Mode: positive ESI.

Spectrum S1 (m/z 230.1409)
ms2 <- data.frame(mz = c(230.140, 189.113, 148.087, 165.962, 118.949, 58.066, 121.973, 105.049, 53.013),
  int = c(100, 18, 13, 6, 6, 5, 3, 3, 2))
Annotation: Ion formula C12H16N5+; adduct and structure open. This scan alone may not settle the call. Retention 17.7 min.
Peaks: m/z 53.013 C2HN2+; m/z 58.066 C3H8N+; m/z 148.087 C8H10N3+ (loss of C4H6N2); m/z 189.113 C10H13N4+ (loss of C2H3N); m/z 230.140 C12H16N5+ (precursor)

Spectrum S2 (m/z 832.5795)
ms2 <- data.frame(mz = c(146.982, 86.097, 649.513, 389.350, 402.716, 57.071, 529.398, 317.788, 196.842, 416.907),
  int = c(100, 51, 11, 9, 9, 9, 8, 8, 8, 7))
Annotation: Best ion formula, uncertain: C46H84NNaO8P+. This scan alone may not settle the call. Retention 19.4 min.
Peaks: m/z 57.071 C4H9+; m/z 86.097 C5H12N+; m/z 146.982 C2H5NaO4P+

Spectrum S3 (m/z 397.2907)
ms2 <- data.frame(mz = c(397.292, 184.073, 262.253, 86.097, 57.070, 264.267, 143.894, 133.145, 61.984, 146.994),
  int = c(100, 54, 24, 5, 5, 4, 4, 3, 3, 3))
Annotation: No confident formula. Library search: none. Retention 17.7 min.

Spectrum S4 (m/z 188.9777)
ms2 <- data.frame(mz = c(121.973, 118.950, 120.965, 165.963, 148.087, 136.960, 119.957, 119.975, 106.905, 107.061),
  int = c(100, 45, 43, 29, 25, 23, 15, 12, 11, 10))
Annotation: Reads as inorganic or metal-containing ion. Retention 17.9 min.

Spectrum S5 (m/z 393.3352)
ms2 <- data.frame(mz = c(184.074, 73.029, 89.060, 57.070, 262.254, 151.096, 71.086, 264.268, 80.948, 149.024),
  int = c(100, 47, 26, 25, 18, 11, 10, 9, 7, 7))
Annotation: No confident formula. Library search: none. Retention 17.6 min.

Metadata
Mass spectrometer: Q-Exactive plus
Method: MS1 resolution 17K, TOP8
Run type: blank
Data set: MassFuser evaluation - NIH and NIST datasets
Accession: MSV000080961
